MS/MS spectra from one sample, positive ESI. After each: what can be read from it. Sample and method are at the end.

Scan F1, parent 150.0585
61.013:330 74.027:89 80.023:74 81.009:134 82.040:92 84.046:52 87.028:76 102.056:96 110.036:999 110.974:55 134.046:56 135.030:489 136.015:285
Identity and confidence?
Ion formula probably C5H12NO2S+. Some main peaks are unassigned, so the spectrum may be mixed. tR 0.3 min.

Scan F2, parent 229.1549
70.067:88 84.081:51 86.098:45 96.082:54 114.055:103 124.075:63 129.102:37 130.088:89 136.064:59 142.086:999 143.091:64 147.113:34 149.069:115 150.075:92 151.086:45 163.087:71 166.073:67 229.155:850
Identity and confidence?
[M]+ of C11H21N2O3; best candidate, uncertain: Tmap, CC(C(=O)N1CCCC1C(=O)[O-])[N+](C)(C)C. tR 0.4 min.
Annotated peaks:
- 70.067 = C4H8N+
- 84.081 = C5H10N+
- 86.098 = C5H12N+
- 96.082 = C6H10N+
- 114.055 = C5H8NO2+
- 124.075 = C7H10NO+
- 130.088 = C6H12NO2+
- 142.086 = C7H12NO2+
- 163.087 = C9H11N2O+
- 229.155 = C11H21N2O3+ precursor
Candidates, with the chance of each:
- Tmap, CC(C(=O)N1CCCC1C(=O)[O-])[N+](C)(C)C as [M]+: 64%
- C[N+](C)(C)CCC(=O)N1CCCC1C(=O)O as [M]+ (in silico): 3%
- other: 33%

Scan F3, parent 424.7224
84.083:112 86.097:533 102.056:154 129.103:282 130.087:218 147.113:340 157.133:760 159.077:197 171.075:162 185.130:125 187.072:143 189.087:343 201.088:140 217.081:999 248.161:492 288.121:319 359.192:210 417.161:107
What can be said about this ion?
Low-mass fragments fit 147.113 C6H15N2O2+, 102.056 C4H8NO2+, 86.097 C5H12N+, 84.083 C5H10N+. tR 1.0 min.

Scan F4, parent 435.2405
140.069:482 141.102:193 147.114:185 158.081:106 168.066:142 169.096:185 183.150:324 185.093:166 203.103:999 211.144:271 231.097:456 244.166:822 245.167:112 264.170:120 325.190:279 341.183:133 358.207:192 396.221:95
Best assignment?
Reads as magnesium adduct ion (MgC15H38N3O8Na+). tR 2.7 min.

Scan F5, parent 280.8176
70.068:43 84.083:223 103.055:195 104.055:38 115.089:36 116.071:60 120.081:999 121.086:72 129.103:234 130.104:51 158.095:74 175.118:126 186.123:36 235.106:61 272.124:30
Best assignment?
Unassigned. tR 2.9 min.

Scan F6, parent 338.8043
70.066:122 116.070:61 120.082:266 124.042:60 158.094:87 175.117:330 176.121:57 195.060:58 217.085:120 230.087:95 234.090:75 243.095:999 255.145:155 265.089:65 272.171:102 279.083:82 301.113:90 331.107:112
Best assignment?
Low-mass fragments fit 116.070 C5H10NO2+, 70.066 C4H8N+. tR 3.0 min.

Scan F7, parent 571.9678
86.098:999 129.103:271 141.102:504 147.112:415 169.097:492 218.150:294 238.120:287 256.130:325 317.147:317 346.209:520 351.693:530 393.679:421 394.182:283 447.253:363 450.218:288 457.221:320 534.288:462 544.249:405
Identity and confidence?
Low-mass fragments fit 147.112 C6H15N2O2+, 86.098 C5H12N+. tR 3.3 min.

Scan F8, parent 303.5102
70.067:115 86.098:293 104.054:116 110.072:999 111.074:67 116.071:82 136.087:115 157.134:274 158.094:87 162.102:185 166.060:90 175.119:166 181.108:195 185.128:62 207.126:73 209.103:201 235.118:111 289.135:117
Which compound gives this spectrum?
Low-mass fragments fit 86.098 C5H12N+, 70.067 C4H8N+. tR 3.4 min.

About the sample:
Source given for the study: food metagenome
MS platform: maXis
Study design: Untargeted LC-MS/MS foodomics survey of many different foods (plants, meats, fish, teas, nuts) extracted with ethanol. Each sample is a different food item, so the design is a catalogue of food types rather than an intervention.
Run details: method: C18 RP-UHPLC, positive mode, Bruker maXis Impact; extract: ethanol; food type: Fish_NS_as_to_type_raw; setting: food; material: utaka (fish)
Title: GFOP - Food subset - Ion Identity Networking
